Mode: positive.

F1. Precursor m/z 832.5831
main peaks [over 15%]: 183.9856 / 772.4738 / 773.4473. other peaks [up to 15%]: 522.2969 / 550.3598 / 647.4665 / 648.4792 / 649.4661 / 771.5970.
Best ion formula, uncertain: C48H83NO8P+. A better scan would help confirm this. Much of the strong signal is not assigned to this ion. Retention 1134 s.

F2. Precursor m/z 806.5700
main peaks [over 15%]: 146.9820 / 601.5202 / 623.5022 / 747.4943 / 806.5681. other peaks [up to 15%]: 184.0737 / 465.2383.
Likely the lipid PC 36:3 (C44H82NO8P, [M+Na]+). Retention 1158 s.
Assigned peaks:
146.9820 = C2H5NaO4P+
601.5202 = C39H69O4+
747.4943 = C41H73NaO8P+ (C3H9N lost)
806.5681 = C44H82NNaO8P+ (precursor)

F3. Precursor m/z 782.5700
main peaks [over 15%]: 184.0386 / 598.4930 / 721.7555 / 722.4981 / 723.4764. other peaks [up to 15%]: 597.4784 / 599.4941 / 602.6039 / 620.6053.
Best ion formula, uncertain: C44H81NO8P+. A better scan would help confirm this. Retention 1162 s.

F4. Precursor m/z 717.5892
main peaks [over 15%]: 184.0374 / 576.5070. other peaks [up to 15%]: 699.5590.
C40H82N2O6P+; most likely C40H81N2O6P as [M+H]+. No structure assigned. A better scan would help confirm this. Retention 1164 s.
Assigned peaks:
184.0374 = C4H11NO5P+

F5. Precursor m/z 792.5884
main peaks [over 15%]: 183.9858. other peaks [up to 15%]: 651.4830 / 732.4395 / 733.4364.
Best ion formula, uncertain: C46H83NO7P+. A better scan would help confirm this. Much of the strong signal is not assigned to this ion. Retention 1172 s.

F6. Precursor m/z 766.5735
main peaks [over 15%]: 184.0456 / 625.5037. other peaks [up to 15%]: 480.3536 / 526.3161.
Best ion formula, uncertain: C44H81NO7P+. Retention 1182 s.

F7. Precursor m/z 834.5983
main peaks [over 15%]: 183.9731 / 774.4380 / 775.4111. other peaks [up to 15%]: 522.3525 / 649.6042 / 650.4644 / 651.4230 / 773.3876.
Best ion formula, uncertain: C48H85NO8P+. A better scan would help confirm this. Much of the strong signal is not assigned to this ion. Retention 1192 s.

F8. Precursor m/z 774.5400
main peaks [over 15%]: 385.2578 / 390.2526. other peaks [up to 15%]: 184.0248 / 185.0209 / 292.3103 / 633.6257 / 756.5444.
The ion is C45H77NO7P+. Class: Glycerophospholipids. A better scan would help confirm this. Retention 1194 s.

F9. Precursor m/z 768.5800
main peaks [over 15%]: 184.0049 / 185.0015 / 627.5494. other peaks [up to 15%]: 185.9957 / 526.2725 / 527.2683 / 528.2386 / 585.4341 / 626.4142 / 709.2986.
Best ion formula, uncertain: C44H81NO7P+. The selected precursor is its M+2 isotope peak. Retention 1195 s.

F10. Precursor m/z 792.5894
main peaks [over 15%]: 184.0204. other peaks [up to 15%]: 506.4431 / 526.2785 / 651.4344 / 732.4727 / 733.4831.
Best ion formula, uncertain: C46H83NO7P+. A better scan would help confirm this. Much of the strong signal is not assigned to this ion. Retention 1198 s.

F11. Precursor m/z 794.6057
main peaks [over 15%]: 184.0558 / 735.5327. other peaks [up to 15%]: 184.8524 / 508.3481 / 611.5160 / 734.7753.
The ion is C46H85NO7P+. A better scan would help confirm this. Much of the strong signal is not assigned to this ion. Retention 1205 s.

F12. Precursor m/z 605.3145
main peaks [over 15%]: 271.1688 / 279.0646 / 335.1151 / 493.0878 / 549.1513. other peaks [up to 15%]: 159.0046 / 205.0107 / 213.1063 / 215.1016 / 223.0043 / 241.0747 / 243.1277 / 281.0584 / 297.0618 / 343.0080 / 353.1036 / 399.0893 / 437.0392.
The ion is C33H51O6P2+. A better scan would help confirm this. Retention 1205 s.

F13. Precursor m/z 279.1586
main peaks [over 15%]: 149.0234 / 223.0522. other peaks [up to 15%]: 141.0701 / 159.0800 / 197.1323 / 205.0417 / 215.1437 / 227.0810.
Tentatively Dibutyl phthalate, CCCCOC(=O)c1ccccc1C(=O)OCCCC or a related isomer (C16H22O4, [M+H]+). Retention 1207 s.
Chance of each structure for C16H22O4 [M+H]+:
0.60 Dibutyl phthalate, CCCCOC(=O)c1ccccc1C(=O)OCCCC
0.09 Diisobutyl phthalate, CC(C)COC(=O)c1ccccc1C(=O)OCC(C)C
0.04 Octyl hydrogen phthalate, CCCCCCCCOC(=O)c1ccccc1C(=O)O
0.27 something else
Assigned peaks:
149.0234 = C8H5O3+
215.1437 = C15H19O+ (CH2O2 + H2O lost)

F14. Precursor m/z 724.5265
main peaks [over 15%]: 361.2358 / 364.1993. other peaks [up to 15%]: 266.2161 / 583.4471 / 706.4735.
Best ion formula, uncertain: C41H75NO7P+. A better scan would help confirm this. Retention 1211 s.

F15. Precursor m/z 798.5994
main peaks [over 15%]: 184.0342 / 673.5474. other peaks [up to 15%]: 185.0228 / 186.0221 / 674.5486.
Best ion formula, uncertain: C45H85NO8P+. A better scan would help confirm this. Retention 1214 s.

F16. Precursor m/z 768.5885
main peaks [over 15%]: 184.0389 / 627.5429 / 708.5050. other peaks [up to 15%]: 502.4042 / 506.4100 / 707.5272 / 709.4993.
Best ion formula, uncertain: C44H83NO7P+. A better scan would help confirm this. Retention 1221 s.
Assigned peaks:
184.0389 = C11H6NO2+
502.4042 = C28H57NO4P+

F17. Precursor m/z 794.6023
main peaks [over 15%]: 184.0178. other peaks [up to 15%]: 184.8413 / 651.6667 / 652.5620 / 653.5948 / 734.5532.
Best ion formula, uncertain: C46H85NO7P+. A better scan would help confirm this. Much of the strong signal is not assigned to this ion. Retention 1235 s.

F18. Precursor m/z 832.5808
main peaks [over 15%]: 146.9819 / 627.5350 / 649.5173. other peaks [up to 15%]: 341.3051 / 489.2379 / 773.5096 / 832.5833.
Tentatively the lipid PC 38:4 (C46H84NO8P, [M+Na]+). Retention 1247 s.
Assigned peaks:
146.9819 = C2H5NaO4P+
341.3051 = C21H41O3+
489.2379 = C25H39NaO6P+
773.5096 = C43H75NaO8P+ (C3H9N lost)
832.5833 = C46H84NNaO8P+ (precursor)

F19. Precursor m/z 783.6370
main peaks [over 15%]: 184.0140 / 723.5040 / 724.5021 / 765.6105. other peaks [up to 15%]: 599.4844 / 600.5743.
Likely the lipid SM 40:3;O2 (C45H87N2O6P, [M+H]+). A better scan would help confirm this. Retention 1250 s.

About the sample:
Acquired on: LTQ Velos ETD
Run type: pooled QC
Method: LC-MS/MS lipidomics positive mode
Data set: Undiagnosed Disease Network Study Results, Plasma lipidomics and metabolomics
